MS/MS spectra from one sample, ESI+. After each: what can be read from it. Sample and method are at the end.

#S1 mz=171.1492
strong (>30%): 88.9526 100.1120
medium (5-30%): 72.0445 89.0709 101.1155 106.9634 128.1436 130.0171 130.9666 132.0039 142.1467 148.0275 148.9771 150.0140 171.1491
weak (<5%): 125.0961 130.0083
C9H19N2O+; most likely C9H18N2O as [M+H]+. No structure assigned. Elutes at 4.1 min.
Peak formulas, by exact mass: 171.1491 C9H19N2O+ (precursor); 128.1436 C8H18N+; 125.0961 C8H13O+; 100.1120 C6H14N+; 89.0709 C3H9N2O+; 72.0445 C3H6NO+

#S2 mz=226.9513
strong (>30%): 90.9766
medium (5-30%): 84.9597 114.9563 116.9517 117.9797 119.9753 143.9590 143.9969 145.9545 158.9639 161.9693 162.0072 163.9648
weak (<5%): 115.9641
Likely inorganic or metal-containing ion. Elutes at 4.6 min.

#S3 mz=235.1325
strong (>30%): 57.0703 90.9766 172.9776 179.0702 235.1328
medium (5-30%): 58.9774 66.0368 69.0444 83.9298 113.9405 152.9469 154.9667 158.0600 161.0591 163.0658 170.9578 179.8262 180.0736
Composition C14H19O3+; not identified further. This scan alone may not settle the call. Elutes at 4.6 min.
Peak formulas, by exact mass: 235.1328 C14H19O3+ (precursor); 179.0702 C10H11O3+; 161.0591 C10H9O2+; 57.0703 C4H9+

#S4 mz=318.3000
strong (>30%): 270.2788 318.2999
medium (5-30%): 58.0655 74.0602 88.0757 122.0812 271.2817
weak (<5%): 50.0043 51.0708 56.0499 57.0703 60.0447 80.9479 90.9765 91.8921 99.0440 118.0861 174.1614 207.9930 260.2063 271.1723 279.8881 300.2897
[M+H]+ of C18H39NO3; a weak lead is N,N-bis(2-hydroxyethyl)tetradecan-1-amine oxide, CCCCCCCCCCCCCC[N+]([O-])(CCO)CCO or something close to it. Likely class: Organonitrogen compounds. Elutes at 4.7 min.
Peak formulas, by exact mass: 318.2999 C18H40NO3+ (precursor); 300.2897 C18H38NO2+; 270.2788 C17H36NO+; 122.0812 C4H12NO3+; 118.0861 C5H12NO2+; 99.0440 C5H7O2+; 88.0757 C4H10NO+; 74.0602 C3H8NO+; 60.0447 C2H6NO+; 58.0655 C3H8N+; 57.0703 C4H9+; 56.0499 C3H6N+
Structure candidates for C18H39NO3 [M+H]+, most likely first: N,N-bis(2-hydroxyethyl)tetradecan-1-amine oxide, CCCCCCCCCCCCCC[N+]([O-])(CCO)CCO 0.68; something else 0.32

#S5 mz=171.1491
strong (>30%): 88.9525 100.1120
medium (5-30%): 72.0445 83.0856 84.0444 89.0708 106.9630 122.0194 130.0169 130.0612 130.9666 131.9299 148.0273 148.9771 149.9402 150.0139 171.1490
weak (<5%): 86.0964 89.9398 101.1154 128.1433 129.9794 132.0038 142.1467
C9H19N2O+; most likely C9H18N2O as [M+H]+. No structure assigned. Elutes at 5.0 min.
Peak formulas, by exact mass: 171.1490 C9H19N2O+ (precursor); 128.1433 C8H18N+; 100.1120 C6H14N+; 89.0708 C3H9N2O+; 86.0964 C5H12N+; 84.0444 C4H6NO+; 83.0856 C6H11+; 72.0445 C3H6NO+
Structure candidates for C9H18N2O [M+H]+, most likely first: 2-amino-N-cyclohexylpropanamide, CC(N)C(=O)NC1CCCCC1 0.20; something else 0.80

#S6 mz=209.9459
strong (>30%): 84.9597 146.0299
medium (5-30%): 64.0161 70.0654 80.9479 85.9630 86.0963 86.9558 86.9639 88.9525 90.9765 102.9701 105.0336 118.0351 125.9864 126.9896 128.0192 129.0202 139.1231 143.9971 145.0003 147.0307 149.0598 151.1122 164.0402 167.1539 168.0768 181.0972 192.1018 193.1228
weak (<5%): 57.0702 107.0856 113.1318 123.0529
No confident formula. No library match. Elutes at 4.7 min.

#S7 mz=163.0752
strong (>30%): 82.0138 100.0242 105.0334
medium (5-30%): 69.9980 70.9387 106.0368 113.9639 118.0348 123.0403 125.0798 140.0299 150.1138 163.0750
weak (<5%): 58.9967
Tentative composition C10H11O2+. Much of the strong signal is not assigned to this ion. Elutes at 4.6 min.

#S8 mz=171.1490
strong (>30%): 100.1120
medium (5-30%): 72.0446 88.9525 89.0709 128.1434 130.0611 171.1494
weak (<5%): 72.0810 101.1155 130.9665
C9H19N2O+; most likely C9H18N2O as [M+H]+. No structure assigned. Elutes at 6.1 min.
Peak formulas, by exact mass: 171.1494 C9H19N2O+ (precursor); 128.1434 C8H18N+; 100.1120 C6H14N+; 89.0709 C3H9N2O+; 72.0810 C4H10N+; 72.0446 C3H6NO+
Structure candidates for C9H18N2O [M+H]+, most likely first: 2-amino-N-cyclohexylpropanamide, CC(N)C(=O)NC1CCCCC1 0.21; something else 0.79

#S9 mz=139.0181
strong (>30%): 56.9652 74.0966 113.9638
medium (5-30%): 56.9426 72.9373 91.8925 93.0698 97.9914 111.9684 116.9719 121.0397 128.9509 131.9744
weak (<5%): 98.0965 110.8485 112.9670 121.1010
Likely inorganic or metal-containing ion. Elutes at 4.0 min.

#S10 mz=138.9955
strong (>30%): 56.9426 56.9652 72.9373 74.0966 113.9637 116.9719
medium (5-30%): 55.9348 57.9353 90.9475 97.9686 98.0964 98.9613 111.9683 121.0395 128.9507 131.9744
Likely inorganic or metal-containing ion. Elutes at 5.3 min.

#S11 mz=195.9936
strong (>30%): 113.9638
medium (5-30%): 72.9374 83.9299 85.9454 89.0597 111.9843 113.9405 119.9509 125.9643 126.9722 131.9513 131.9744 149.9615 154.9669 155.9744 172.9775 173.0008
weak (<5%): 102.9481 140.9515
Likely inorganic or metal-containing ion. Elutes at 5.3 min.

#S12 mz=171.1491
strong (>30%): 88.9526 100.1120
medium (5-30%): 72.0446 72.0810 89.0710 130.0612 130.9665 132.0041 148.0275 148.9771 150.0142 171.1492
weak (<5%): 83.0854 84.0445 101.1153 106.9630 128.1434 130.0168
C9H19N2O+; most likely C9H18N2O as [M+H]+. No structure assigned. Elutes at 5.3 min.
Peak formulas, by exact mass: 171.1492 C9H19N2O+ (precursor); 128.1434 C8H18N+; 100.1120 C6H14N+; 89.0710 C3H9N2O+; 84.0445 C4H6NO+; 83.0854 C6H11+; 72.0810 C4H10N+; 72.0446 C3H6NO+
Structure candidates for C9H18N2O [M+H]+, most likely first: 2-amino-N-cyclohexylpropanamide, CC(N)C(=O)NC1CCCCC1 0.20; something else 0.80

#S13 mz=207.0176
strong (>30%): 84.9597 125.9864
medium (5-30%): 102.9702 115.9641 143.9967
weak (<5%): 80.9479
Likely inorganic or metal-containing ion. Elutes at 6.3 min.

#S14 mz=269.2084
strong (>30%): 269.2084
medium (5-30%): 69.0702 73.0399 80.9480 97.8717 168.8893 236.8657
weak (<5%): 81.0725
Composition C14H30NaO3+; not identified further. This ion alone may not settle the call. Elutes at 5.4 min.

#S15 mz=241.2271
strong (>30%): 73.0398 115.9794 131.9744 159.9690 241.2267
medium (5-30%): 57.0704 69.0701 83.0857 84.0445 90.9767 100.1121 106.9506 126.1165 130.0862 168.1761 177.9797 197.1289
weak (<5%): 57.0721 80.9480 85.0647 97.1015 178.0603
Composition C14H29N2O+; not identified further. This scan alone may not settle the call. Much of the strong signal is not assigned to this ion. Elutes at 5.1 min.

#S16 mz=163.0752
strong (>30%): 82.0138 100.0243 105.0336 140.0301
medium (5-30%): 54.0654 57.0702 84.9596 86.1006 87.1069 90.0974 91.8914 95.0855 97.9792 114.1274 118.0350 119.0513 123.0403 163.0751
Tentative composition C10H11O2+. Much of the strong signal is not assigned to this ion. Elutes at 4.1 min.

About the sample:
MS platform: Q Exactive
Run details: run type: blank
Study: Mice GI lumen contents
Keywords: Metabolomics, Mice, Mice GI contents
MassIVE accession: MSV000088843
